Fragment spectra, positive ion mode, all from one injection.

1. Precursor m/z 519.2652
(84.0808 45)[C5H10N+]  (86.0964 37)[C5H12N+]  (96.0443 12)[C5H6NO+]  (116.0705 37)[C5H10NO2+]  (129.1021 32)[C6H13N2O+]  (164.1069 35)[C10H14NO+]  (179.1177 15)[C10H15N2O+]  (182.0811 10)[C9H12NO3+]  (194.1173 16)[C11H16NO2+]  (195.1490 56)[C11H19N2O+]  (196.1328 11)[C11H18NO2+]  (207.1127 51)[C11H15N2O2+]  (209.1284 94)[C11H17N2O2+]  (212.1280 12)[C11H18NO3+]  (221.1284 9)[C12H17N2O2+]  (223.1441 24)[C12H19N2O2+]  (225.1235 11)[C11H17N2O3+]  (227.1028 10)[C10H15N2O4+]  (230.1385 38)[C11H20NO4+]  (237.1232 15)[C12H17N2O3+]  (239.1388 28)[C12H19N2O3+]  (242.1499 19)[C11H20N3O3+]  (255.1335 34)[C12H19N2O4+]  (257.1492 15)[C12H21N2O4+]  (292.1654 41)[C15H22N3O3+]  (320.1607 100)[C18H24O5+•]  (320.1970 19)[C17H26N3O3+]  (322.1762 11)[C16H24N3O4+]  (332.1605 14)[C19H24O5+•]  (350.1712 21)[C19H26O6+•]  (350.2088 15)  (368.1818 12)[C17H26N3O6+]  (368.2198 10)  (435.2149 48)  (435.2704 12)[C20H39N2O8+ (loss of C2N2O2)]  (465.2745 11)
Best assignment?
Ion formula probably C22H39N4O10+. Another ion of the same compound would help confirm this. RT = 1.1 min

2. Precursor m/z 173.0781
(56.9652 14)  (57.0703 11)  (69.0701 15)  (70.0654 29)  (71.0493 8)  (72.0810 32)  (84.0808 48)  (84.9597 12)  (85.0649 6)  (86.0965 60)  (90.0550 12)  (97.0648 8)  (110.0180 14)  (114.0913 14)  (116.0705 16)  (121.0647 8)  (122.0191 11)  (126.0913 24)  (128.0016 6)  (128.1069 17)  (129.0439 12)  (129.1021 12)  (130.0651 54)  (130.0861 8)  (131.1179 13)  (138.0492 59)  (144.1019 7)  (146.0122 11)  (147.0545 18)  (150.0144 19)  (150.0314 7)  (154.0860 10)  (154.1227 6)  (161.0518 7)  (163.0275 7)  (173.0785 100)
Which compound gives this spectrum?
By mass alone: 116.0705 C5H10NO2+, 70.0654 C4H8N+, 57.0703 C4H9+. RT = 1.1 min

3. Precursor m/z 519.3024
(70.0654 12)[C4H8N+]  (81.0336 11)[C5H5O+]  (84.0808 56)[C5H10N+]  (86.0964 41)[C5H12N+]  (96.0442 13)[C5H6NO+]  (116.0705 45)[C5H10NO2+]  (129.1021 43)[C6H13N2O+]  (164.1069 38)[C10H14NO+]  (179.1177 20)[C10H15N2O+]  (194.1174 18)[C11H16NO2+]  (195.1490 74)[C11H19N2O+]  (207.1127 72)[C11H15N2O2+]  (209.1284 100)[C11H17N2O2+]  (210.1124 11)[C11H16NO3+]  (212.1281 12)[C11H18NO3+]  (223.1441 25)[C12H19N2O2+]  (225.1234 13)[C11H17N2O3+]  (230.1385 40)[C11H20NO4+]  (237.1232 19)[C12H17N2O3+]  (239.1389 28)[C12H19N2O3+]  (242.1497 17)[C11H20N3O3+]  (242.1861 10)[C12H24N3O2+]  (255.1335 45)[C12H19N2O4+]  (257.1494 16)[C12H21N2O4+]  (292.1650 39)  (292.2012 11)[C16H26N3O2+]  (320.1601 86)  (320.1967 26)[C19H28O4+•]  (322.1757 10)  (332.1600 11)  (350.1703 19)  (350.2083 20)[C20H30O5+•]  (368.2189 11)[C18H30N3O5+]  (435.2235 40)[C21H31N4O6+ (loss of C2H12O3)]  (435.2667 18)  (465.2700 16)[C23H37N4O6+ (loss of 3 H2O)]
Identity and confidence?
Likely formula C23H42N4O9 ([M+H]+, ion C23H43N4O9+). This scan alone may not settle the call. RT = 1.1 min

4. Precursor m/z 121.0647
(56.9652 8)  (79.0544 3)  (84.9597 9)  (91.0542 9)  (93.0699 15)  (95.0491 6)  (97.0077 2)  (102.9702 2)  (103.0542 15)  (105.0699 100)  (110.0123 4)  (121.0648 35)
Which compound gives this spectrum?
The ion is C8H9O+. RT = 1.1 min

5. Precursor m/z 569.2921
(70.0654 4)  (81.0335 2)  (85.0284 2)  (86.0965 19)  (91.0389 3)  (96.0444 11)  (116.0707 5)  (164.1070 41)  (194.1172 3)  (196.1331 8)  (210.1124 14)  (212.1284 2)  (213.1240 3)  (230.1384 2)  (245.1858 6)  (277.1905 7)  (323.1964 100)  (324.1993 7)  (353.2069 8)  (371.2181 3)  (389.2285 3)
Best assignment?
By mass alone: 164.1070 C10H14NO+, 116.0707 C5H10NO2+, 96.0444 C5H6NO+, 86.0965 C5H12N+. RT = 1.1 min

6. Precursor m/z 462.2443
(70.0654 7)[C4H8N+]  (86.0965 8)[C5H12N+]  (89.0596 6)[C4H9O2+]  (99.0552 14)[C4H7N2O+]  (116.0705 51)[C5H10NO2+]  (122.0598 13)[C7H8NO+]  (133.0860 3)  (152.0705 10)[C8H10NO2+]  (154.0862 7)[C8H12NO2+]  (157.1335 7)[C8H17N2O+]  (164.1069 8)[C10H14NO+]  (170.0812 10)[C8H12NO3+]  (185.1283 4)  (188.0916 57)[C8H14NO4+]  (194.1174 3)  (206.1021 6)[C8H16NO5+]  (212.1280 18)[C11H18NO3+]  (230.1384 7)[C11H20NO4+]  (235.1440 100)[C13H19N2O2+]  (236.1473 6)  (237.1595 11)[C13H21N2O2+]  (247.1439 6)[C14H19N2O2+]  (255.1699 5)[C13H23N2O3+]  (263.1386 80)  (264.1418 6)  (265.1543 21)[C14H21N2O3+]  (275.1384 7)  (283.1645 65)[C14H23N2O4+]  (284.1678 5)  (293.1490 17)  (301.1748 19)[C14H25N2O5+]  (311.1590 17)[C15H23N2O5+]  (329.1703 8)[C15H25N2O6+]  (378.2023 38)[C19H28N3O5+ (loss of CH8O4)]  (379.2052 4)  (408.2127 8)[C20H30N3O6+ (loss of 3 H2O)]
What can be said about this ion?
Likely formula C20H35N3O9 ([M+H]+, ion C20H36N3O9+). RT = 1.1 min.
Candidates for C20H35N3O9 [M+H]+, with the chance of each: CC(C)CC(NC(=O)C(C)NCC(=O)C(O)C(O)C(O)CO)C(=O)N1CCCC1C(=O)O (in silico): 0.07; CCC(C)C(NC(=O)C(C)NCC(=O)C(O)C(O)C(O)CO)C(=O)N1CCCC1C(=O)O (in silico): 0.05; not listed: 0.88

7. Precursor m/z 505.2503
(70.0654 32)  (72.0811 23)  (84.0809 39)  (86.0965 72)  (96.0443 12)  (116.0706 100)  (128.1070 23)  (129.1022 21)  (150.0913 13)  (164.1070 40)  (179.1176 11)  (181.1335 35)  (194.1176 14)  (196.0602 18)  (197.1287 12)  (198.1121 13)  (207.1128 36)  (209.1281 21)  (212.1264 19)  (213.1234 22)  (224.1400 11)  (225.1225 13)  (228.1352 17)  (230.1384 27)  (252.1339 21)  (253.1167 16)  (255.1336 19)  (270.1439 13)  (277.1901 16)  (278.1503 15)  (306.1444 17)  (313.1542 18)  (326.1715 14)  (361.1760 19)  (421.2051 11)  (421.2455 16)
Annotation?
By mass alone: 164.1070 C10H14NO+, 150.0913 C9H12NO+, 129.1022 C6H13N2O+, 128.1070 C7H14NO+, 116.0706 C5H10NO2+, 96.0443 C5H6NO+, 86.0965 C5H12N+, 84.0809 C5H10N+, 72.0811 C4H10N+, 70.0654 C4H8N+. Tentative formulas, best first: C21H37N4O10+, score 0.10. RT = 1.1 min

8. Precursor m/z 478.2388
(70.0654 24)[C4H8N+]  (86.0965 52)[C5H12N+]  (115.0502 10)[C4H7N2O2+]  (116.0706 94)[C5H10NO2+]  (138.0549 9)[C7H8NO2+]  (155.1178 11)[C8H15N2O+]  (164.1070 38)[C10H14NO+]  (173.1284 16)[C8H17N2O2+]  (194.1174 24)[C11H16NO2+]  (196.1331 16)[C11H18NO2+]  (199.1803 12)[C11H23N2O+]  (204.0866 33)[C8H14NO5+]  (212.1281 52)[C11H18NO3+]  (217.1181 15)[C9H17N2O4+]  (227.1754 9)[C12H23N2O2+]  (230.1387 67)[C11H20NO4+]  (239.1390 8)[C12H19N2O3+]  (251.1388 100)[C13H19N2O3+]  (277.1905 52)[C16H25N2O2+]  (279.1334 74)  (279.2044 8)  (281.1490 38)[C14H21N2O4+]  (289.1917 8)[C17H25N2O2+]  (299.1594 48)[C14H23N2O5+]  (305.1851 22)[C17H25N2O3+]  (307.2004 17)[C17H27N2O3+]  (309.1438 16)  (317.1690 36)  (325.2117 24)[C17H29N2O4+]  (327.1543 14)[C15H23N2O6+]  (335.1963 8)[C18H27N2O4+]  (345.1658 19)[C15H25N2O7+]  (394.1951 30)  (394.2346 37)  (406.2352 11)  (424.2491 19)
Which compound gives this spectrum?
Likely formula C20H35N3O10 ([M+H]+, ion C20H36N3O10+). RT = 1.1 min.
Candidates for C20H35N3O10 [M+H]+, with the chance of each: CC(C)CC(NC(=O)C(CO)NCC(=O)C(O)C(O)C(O)CO)C(=O)N1CCCC1C(=O)O (in silico): 0.07; CCC(C)C(NC(=O)C(CO)NCC(=O)C(O)C(O)C(O)CO)C(=O)N1CCCC1C(=O)O (in silico): 0.03; not listed: 0.90

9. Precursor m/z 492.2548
(70.0654 9)[C4H8N+]  (72.0810 6)[C4H10N+]  (86.0965 34)[C5H12N+]  (96.0443 8)[C5H6NO+]  (116.0705 56)[C5H10NO2+]  (128.1069 12)[C7H14NO+]  (142.1226 6)[C8H16NO+]  (152.0705 15)[C8H10NO2+]  (152.1068 8)[C9H14NO+]  (164.1070 25)[C10H14NO+]  (187.1437 7)[C9H19N2O2+]  (194.1174 10)[C11H16NO2+]  (196.1331 9)[C11H18NO2+]  (200.0901 6)  (212.1281 12)[C11H18NO3+]  (215.1392 8)[C10H19N2O3+]  (230.1386 52)[C11H20NO4+]  (247.1442 6)[C14H19N2O2+]  (248.1490 8)[C11H22NO5+]  (265.1544 100)[C14H21N2O3+]  (266.1569 7)  (277.1540 6)  (285.1803 5)[C14H25N2O4+]  (293.1490 70)  (294.1523 5)  (295.1285 7)  (295.1645 21)[C15H23N2O4+]  (313.1748 27)[C15H25N2O5+]  (323.1598 14)  (341.1707 23)[C16H25N2O6+]  (359.1813 7)[C16H27N2O7+]  (408.2131 50)[C20H30N3O6+ (loss of CH8O4)]  (409.2151 5)  (420.2130 6)[C21H30N3O6+ (loss of H8O4)]  (438.2236 13)[C21H32N3O7+ (loss of 3 H2O)]  (456.2339 11)[C21H34N3O8+ (loss of 2 H2O)]
Identity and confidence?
Likely formula C21H37N3O10 ([M+H]+, ion C21H38N3O10+). Class: Carboxylic acids and derivatives. RT = 1.1 min.
Candidates for C21H37N3O10 [M+H]+, with the chance of each: CC(C)CC(NCC(=O)C(O)C(O)C(O)CO)C(=O)NC(C(=O)N1CCCC1C(=O)O)C(C)O (in silico): 0.09; CCC(C)C(NCC(=O)C(O)C(O)C(O)CO)C(=O)NC(C(=O)N1CCCC1C(=O)O)C(C)O (in silico): 0.05; not listed: 0.86

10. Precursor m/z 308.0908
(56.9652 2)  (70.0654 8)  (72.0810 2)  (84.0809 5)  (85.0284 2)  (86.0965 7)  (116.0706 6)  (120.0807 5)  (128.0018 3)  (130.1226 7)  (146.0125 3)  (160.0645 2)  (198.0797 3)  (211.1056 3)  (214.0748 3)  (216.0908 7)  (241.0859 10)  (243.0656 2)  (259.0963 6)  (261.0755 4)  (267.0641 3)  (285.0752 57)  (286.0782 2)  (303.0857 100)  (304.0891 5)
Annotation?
By mass alone: 130.1226 C7H16NO+, 120.0807 C8H10N+, 116.0706 C5H10NO2+, 86.0965 C5H12N+, 84.0809 C5H10N+, 70.0654 C4H8N+. RT = 1.1 min

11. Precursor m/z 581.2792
(70.0655 5)[C4H8N+]  (86.0965 5)[C5H12N+]  (116.0706 13)[C5H10NO2+]  (129.1022 1)[C6H13N2O+]  (138.0526 18)[C5H9NNaO2+]  (143.0314 2)[C4H8NaO4+]  (144.0809 1)[C10H10N+]  (157.1339 1)[C8H17N2O+]  (164.1054 4)  (192.0627 3)[C8H11NNaO3+]  (207.0867 3)  (221.1277 3)[C12H17N2O2+]  (225.1203 6)  (228.0841 10)[C8H15NNaO5+]  (230.1396 1)  (233.0899 3)[C10H14N2NaO3+]  (235.1053 12)[C10H16N2NaO3+]  (237.1217 2)[C10H18N2NaO3+]  (251.1368 4)[C11H20N2NaO3+]  (267.1320 4)[C11H20N2NaO4+]  (277.1151 1)  (322.1734 16)[C14H25N3NaO4+]  (334.1734 4)[C15H25N3NaO4+]  (346.1724 1)  (348.1888 6)[C16H27N3NaO4+]  (364.1840 12)[C16H27N3NaO5+]  (374.1683 6)[C17H25N3NaO5+]  (387.1742 1)  (419.2262 31)[C19H32N4NaO5+]  (420.2274 1)  (431.2274 5)  (461.2374 33)  (462.2415 3)  (484.2241 6)  (545.2593 4)  (581.2795 100)[C25H42N4NaO10+ (precursor)]
Which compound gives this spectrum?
Likely formula C25H42N4O10 ([M+Na]+, ion C25H42N4NaO10+). RT = 1.2 min

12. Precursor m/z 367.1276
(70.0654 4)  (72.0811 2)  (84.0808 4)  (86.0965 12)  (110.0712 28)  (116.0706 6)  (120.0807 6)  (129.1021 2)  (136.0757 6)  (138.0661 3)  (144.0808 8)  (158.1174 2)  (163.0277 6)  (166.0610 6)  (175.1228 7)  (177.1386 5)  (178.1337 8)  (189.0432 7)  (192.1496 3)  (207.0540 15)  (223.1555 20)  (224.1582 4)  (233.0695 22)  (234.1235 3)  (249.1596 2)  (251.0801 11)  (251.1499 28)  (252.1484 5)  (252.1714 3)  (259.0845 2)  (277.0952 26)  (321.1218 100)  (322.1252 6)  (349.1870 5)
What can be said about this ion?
Losses from the precursor: CH2O2 to 321.1218. Tentative formulas, best first: C12H23N4O7S+, score 0.50. If right, neutral C12H22N4O7S, [M+H]+. Under C12H23N4O7S+: fragment formulas: 321.1218 C11H21N4O5S+, 277.0952 C9H17N4O4S+, 251.0801 C7H15N4O4S+, 233.0695 C7H13N4O3S+, 223.1555 C11H19N4O+, 207.0540 C5H11N4O3S+, 189.0432 C5H9N4O2S+, 178.1337 C10H16N3+, 177.1386 C11H17N2+, 175.1228 C11H15N2+, 166.0610 C7H8N3O2+, 144.0808 C10H10N+, 136.0757 C8H10NO+, 120.0807 C8H10N+, 116.0706 C5H10NO2+, 110.0712 C5H8N3+, 86.0965 C5H12N+, 84.0808 C5H10N+. RT = 1.2 min

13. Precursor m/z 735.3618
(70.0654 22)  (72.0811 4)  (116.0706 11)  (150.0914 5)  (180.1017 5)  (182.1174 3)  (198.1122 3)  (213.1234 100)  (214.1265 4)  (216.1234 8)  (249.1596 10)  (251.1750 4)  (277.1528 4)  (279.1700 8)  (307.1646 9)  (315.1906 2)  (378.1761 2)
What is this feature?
By mass alone: 116.0706 C5H10NO2+, 70.0654 C4H8N+. RT = 1.2 min

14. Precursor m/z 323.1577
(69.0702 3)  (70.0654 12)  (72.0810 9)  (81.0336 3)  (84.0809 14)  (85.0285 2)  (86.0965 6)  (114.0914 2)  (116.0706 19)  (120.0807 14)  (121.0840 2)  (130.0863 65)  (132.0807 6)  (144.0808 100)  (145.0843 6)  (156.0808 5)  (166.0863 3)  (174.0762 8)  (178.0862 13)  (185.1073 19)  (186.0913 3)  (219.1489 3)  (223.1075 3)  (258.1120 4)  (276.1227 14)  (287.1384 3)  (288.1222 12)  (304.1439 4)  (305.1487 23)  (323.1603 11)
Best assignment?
By mass alone: 156.0808 C11H10N+, 144.0808 C10H10N+, 132.0807 C9H10N+, 130.0863 C6H12NO2+, 120.0807 C8H10N+, 116.0706 C5H10NO2+, 86.0965 C5H12N+, 84.0809 C5H10N+, 72.0810 C4H10N+, 70.0654 C4H8N+. RT = 1.2 min

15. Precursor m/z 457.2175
(70.0654 6)[C4H8N+]  (81.0336 8)[C5H5O+]  (86.0965 42)[C5H12N+]  (96.0443 6)[C5H6NO+]  (108.0443 4)  (120.0807 5)[C8H10N+]  (130.0498 5)[C5H8NO3+]  (135.0803 5)[C9H11O+]  (136.0756 17)[C8H10NO+]  (138.0549 5)[C7H8NO2+]  (144.0807 68)[C10H10N+]  (147.0764 7)[C5H11N2O3+]  (150.0913 5)[C9H12NO+]  (161.1073 18)[C10H13N2+]  (164.1069 36)[C10H14NO+]  (169.0966 5)[C8H13N2O2+]  (182.0811 7)[C9H12NO3+]  (194.1174 7)[C11H16NO2+]  (196.1331 11)[C11H18NO2+]  (210.1123 5)[C11H16NO3+]  (212.1279 11)[C11H18NO3+]  (214.0861 7)[C13H12NO2+]  (230.1385 20)[C11H20NO4+]  (236.0917 3)  (239.1385 4)  (260.0913 21)  (295.1642 12)[C15H23N2O4+]  (308.1116 4)  (313.1537 6)[C18H21N2O3+]  (327.1698 6)[C19H23N2O3+]  (373.1758 100)[C20H25N2O5+ (loss of CH8O4)]  (374.1787 10)  (403.1860 16)[C21H27N2O6+ (loss of 3 H2O)]  (421.1968 30)[C21H29N2O7+ (loss of 2 H2O)]  (422.1999 3)  (439.2086 6)[C21H31N2O8+ (loss of H2O)]
Best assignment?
Likely formula C21H32N2O9 ([M+H]+, ion C21H33N2O9+). RT = 1.2 min

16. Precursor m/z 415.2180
(70.0654 19)[C4H8N+]  (72.0810 3)  (84.0444 4)[C4H6NO+]  (84.0809 18)[C5H10N+]  (86.0964 11)[C5H12N+]  (89.0597 16)[C4H9O2+]  (98.0964 3)  (101.0710 5)[C4H9N2O+]  (116.0706 15)[C5H10NO2+]  (127.0864 3)  (129.1022 3)  (133.0859 8)  (141.1021 9)[C7H13N2O+]  (142.0863 8)[C7H12NO2+]  (144.1019 100)[C7H14NO2+]  (145.1053 3)  (155.0818 3)  (159.1129 3)  (177.1128 2)  (182.0790 2)  (187.1077 58)[C8H15N2O3+]  (189.1233 22)[C8H17N2O3+]  (208.0968 5)[C11H14NO3+]  (225.1235 5)[C11H17N2O3+]  (226.1186 3)  (227.1024 4)  (229.1546 8)[C11H21N2O3+]  (253.1520 4)  (256.1154 2)  (272.1603 4)  (282.1806 8)[C14H24N3O3+]  (283.1749 3)  (295.1628 4)  (300.1555 16)[C13H22N3O5+]  (300.1913 3)
Identity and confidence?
Likely formula C18H30N4O7 ([M+H]+, ion C18H31N4O7+). This scan alone may not settle the call. RT = 1.2 min

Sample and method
Source: Homo sapiens
Mass spectrometer: Q Exactive
Study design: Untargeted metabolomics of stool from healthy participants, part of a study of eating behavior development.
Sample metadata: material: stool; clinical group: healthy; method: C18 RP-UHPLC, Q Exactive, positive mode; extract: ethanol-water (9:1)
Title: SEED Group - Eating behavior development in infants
Tags: Metabolomics
MassIVE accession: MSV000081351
